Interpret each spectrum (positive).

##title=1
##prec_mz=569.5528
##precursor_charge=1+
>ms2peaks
95.0862, int 460 (C7H11+)
97.0652, int 242 (C6H9O+)
97.1017, int 407 (C7H13+)
98.9745, int 212
109.1016, int 999 (C8H13+)
113.0605, int 366 (C6H9O2+)
119.0864, int 251 (C9H11+)
121.1022, int 408 (C9H13+)
123.0813, int 736 (C8H11O+)
123.1175, int 939 (C9H15+)
137.0963, int 211 (C9H13O+)
137.1337, int 440 (C10H17+)
161.1341, int 318 (C12H17+)
162.8705, int 218
177.1641, int 224 (C13H21+)
199.8316, int 205
209.0808, int 353
264.2690, int 245
283.2664, int 415
291.9726, int 220
303.9581, int 217
312.3287, int 579
332.7852, int 211
339.1801, int 266
517.1661, int 239
552.5345, int 241
Interpretation: Tentative composition C36H73O4+. (p = 0.73). RT = 1482 s

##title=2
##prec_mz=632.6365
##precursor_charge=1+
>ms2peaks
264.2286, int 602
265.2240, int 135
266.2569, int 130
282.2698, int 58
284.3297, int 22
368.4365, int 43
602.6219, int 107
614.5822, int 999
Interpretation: The ion is C42H82NO2+. This scan alone may not settle the call. Much of the strong signal is not assigned to this ion. RT = 1483 s

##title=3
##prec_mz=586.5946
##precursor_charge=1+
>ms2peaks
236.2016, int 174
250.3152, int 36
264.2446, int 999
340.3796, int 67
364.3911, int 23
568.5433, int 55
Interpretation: Tentative composition C40H76NO+. This scan alone may not settle the call. RT = 1484 s

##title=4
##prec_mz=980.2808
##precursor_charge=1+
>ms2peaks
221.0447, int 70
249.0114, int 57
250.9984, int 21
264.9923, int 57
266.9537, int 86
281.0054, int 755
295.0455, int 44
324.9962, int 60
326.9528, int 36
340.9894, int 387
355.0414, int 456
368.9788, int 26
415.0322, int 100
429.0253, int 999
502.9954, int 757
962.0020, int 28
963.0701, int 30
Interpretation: Reads as siloxane background ion. This scan alone may not settle the call. (p = 0.93). RT = 1485 s

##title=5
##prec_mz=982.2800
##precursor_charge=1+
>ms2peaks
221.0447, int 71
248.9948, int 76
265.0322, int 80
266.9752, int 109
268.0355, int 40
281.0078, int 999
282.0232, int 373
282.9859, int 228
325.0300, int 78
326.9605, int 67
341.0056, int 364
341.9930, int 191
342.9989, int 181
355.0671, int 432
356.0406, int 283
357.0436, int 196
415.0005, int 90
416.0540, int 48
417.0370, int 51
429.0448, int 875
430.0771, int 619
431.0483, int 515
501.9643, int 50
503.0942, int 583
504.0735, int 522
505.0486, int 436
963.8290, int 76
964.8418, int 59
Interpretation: Reads as siloxane background ion. This scan alone may not settle the call. (p = 0.93). RT = 1485 s

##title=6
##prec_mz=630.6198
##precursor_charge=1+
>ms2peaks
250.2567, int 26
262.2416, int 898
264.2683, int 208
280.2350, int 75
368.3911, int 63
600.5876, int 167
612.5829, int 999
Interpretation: Tentative composition C42H80NO2+. This scan alone may not settle the call. RT = 1486 s

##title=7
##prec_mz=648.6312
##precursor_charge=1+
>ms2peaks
165.1153, int 20
480.3181, int 66
535.2186, int 27
536.3065, int 53
562.6109, int 21
578.1638, int 31
588.5182, int 78
589.7042, int 26
592.1887, int 160
593.3090, int 50
593.9954, int 22
604.7012, int 23
612.6607, int 64
630.6212, int 999 (C42H80NO2+)
631.5102, int 62
Interpretation: Probably Cer 42:2;O2, C42H81NO3, as [M+H]+. (p = 0.75). RT = 1487 s

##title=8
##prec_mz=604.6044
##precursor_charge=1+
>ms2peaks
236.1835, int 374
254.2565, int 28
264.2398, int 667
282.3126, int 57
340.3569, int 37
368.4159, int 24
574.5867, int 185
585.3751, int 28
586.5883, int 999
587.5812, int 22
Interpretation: The ion is C40H78NO2+. This scan alone may not settle the call. RT = 1488 s

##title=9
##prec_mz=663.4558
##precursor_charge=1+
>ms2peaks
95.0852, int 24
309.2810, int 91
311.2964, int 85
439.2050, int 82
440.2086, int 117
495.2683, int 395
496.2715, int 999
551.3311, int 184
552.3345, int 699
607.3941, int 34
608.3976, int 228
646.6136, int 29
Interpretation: Likely Tris(2,4-di-tert-butylphenyl)phosphate, CC(C)(C)c1ccc(OP(=O)(Oc2ccc(C(C)(C)C)cc2C(C)(C)C)Oc2ccc(C(C)(C)C)cc2C(C)(C)C)c(C(C)(C)C)c1 (C42H63O4P, [M+H]+). RT = 1490 s

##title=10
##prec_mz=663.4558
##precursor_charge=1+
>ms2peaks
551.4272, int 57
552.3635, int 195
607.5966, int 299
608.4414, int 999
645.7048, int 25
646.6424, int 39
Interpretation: The ion is C42H64O4P+. This scan alone may not settle the call. Much of the strong signal is not assigned to this ion. RT = 1491 s

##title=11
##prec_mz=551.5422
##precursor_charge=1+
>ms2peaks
95.0860, int 350 (C7H11+)
97.1016, int 205 (C7H13+)
99.1173, int 253 (C7H15+)
109.1017, int 254 (C8H13+)
111.1175, int 82 (C8H15+)
113.1331, int 139 (C8H17+)
123.1175, int 166 (C9H15+)
125.1328, int 33 (C9H17+)
127.1489, int 77 (C9H19+)
137.1333, int 94 (C10H17+)
139.1484, int 19 (C10H19+)
141.1644, int 63 (C10H21+)
149.1340, int 19 (C11H17+)
151.1495, int 46 (C11H19+)
155.1802, int 48 (C11H23+)
165.1642, int 28 (C12H21+)
169.1964, int 33 (C12H25+)
183.2115, int 28 (C13H27+)
197.2264, int 21 (C14H29+)
221.2274, int 27 (C16H29+)
225.2216, int 46 (C15H29O+)
239.2383, int 310 (C16H31O+)
253.2551, int 24
257.2490, int 86 (C16H33O2+)
297.2803, int 167 (C19H37O2+)
439.2046, int 105
495.2682, int 255
551.5453, int 999 (precursor)
Interpretation: Tentative composition C36H71O3+. This ion alone may not settle the call. (p = 0.73). RT = 1491 s

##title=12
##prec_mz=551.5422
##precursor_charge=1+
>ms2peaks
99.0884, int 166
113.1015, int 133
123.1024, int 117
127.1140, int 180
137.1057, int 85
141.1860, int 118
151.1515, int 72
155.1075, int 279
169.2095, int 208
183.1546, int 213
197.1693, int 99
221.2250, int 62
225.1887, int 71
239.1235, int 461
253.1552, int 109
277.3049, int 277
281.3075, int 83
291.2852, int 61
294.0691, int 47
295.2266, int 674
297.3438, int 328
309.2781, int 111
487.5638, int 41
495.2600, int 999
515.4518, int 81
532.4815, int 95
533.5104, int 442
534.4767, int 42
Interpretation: Tentative composition C36H71O3+. This ion alone may not settle the call. Much of the strong signal is not assigned to this ion. RT = 1491 s

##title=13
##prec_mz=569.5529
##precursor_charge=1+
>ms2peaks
95.0863, int 898 (C7H11+)
97.1021, int 413 (C7H13+)
97.8780, int 235
98.8574, int 254
100.0517, int 341
101.8920, int 233
107.0867, int 240 (C8H11+)
109.1014, int 999 (C8H13+)
121.1022, int 300 (C9H13+)
123.0812, int 811 (C8H11O+)
123.1179, int 571 (C9H15+)
133.1021, int 455 (C10H13+)
135.0809, int 251 (C9H11O+)
135.1180, int 445 (C10H15+)
137.0974, int 471 (C9H13O+)
138.1556, int 240
141.1754, int 223
149.1338, int 450 (C11H17+)
202.9310, int 263
283.2646, int 708 (C18H35O2+)
284.2964, int 505
293.2306, int 248
312.3291, int 752
348.6609, int 277
493.5249, int 303
528.5158, int 311
553.4725, int 396
Interpretation: Tentative composition C36H73O4+. (p = 0.59). RT = 1492 s

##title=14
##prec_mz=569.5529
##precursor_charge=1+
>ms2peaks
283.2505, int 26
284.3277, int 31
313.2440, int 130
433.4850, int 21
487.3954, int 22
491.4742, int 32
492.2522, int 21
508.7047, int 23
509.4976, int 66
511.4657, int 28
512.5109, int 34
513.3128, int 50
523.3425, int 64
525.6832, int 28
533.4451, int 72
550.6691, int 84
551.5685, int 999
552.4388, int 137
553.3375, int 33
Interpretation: Tentative composition C36H73O4+. This scan alone may not settle the call. Much of the strong signal is not assigned to this ion. RT = 1492 s

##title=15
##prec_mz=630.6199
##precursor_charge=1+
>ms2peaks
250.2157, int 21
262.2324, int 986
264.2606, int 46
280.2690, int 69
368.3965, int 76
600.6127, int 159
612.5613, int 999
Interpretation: The ion is C42H80NO2+. This scan alone may not settle the call. Much of the strong signal is not assigned to this ion. RT = 1494 s

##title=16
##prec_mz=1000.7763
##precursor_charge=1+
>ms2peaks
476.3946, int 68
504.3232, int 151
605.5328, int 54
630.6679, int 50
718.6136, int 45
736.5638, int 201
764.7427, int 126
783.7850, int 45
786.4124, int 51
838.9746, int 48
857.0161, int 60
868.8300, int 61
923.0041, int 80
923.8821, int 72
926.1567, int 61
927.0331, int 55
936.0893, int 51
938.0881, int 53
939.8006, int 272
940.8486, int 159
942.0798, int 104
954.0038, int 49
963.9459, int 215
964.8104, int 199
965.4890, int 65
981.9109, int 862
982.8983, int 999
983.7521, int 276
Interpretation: Tentative composition C60H107NO8P+. This scan alone may not settle the call. Much of the strong signal is not assigned to this ion. RT = 1495 s

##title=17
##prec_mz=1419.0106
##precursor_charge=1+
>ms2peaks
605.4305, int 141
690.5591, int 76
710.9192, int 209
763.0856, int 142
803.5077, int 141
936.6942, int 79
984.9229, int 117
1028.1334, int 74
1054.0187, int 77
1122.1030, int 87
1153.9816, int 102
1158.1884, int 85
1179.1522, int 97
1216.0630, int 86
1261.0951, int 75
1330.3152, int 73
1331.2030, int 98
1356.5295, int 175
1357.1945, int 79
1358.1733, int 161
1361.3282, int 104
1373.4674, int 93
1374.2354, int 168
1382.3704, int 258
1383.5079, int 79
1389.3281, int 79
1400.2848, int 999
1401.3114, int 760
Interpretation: Tentative composition C77H146NO17P2+. Much of the strong signal is not assigned to this ion. RT = 1496 s

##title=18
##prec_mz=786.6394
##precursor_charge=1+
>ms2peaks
294.3629, int 39
339.2336, int 29
364.2379, int 109
367.3888, int 69
392.2803, int 999 (C23H38NO4+)
395.3223, int 361
420.4332, int 220
423.3798, int 53
448.4426, int 179
474.3475, int 51
768.0794, int 82
768.7160, int 254
Interpretation: Tentative composition C45H89NO7P+. (p = 0.59). RT = 1497 s

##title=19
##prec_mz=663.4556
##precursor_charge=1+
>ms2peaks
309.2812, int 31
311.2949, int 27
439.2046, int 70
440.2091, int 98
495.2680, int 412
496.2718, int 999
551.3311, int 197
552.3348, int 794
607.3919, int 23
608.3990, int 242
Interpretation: Likely Tris(2,4-di-tert-butylphenyl)phosphate, CC(C)(C)c1ccc(OP(=O)(Oc2ccc(C(C)(C)C)cc2C(C)(C)C)Oc2ccc(C(C)(C)C)cc2C(C)(C)C)c(C(C)(C)C)c1 (C42H63O4P, [M+H]+). RT = 1499 s

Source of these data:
Sample origin: Homo sapiens
Instrument: LTQ Orbitrap Velos
This injection: treatment: mock infection; strain: HEK293T-ACE2; material: cells; time: 24 h
Dataset: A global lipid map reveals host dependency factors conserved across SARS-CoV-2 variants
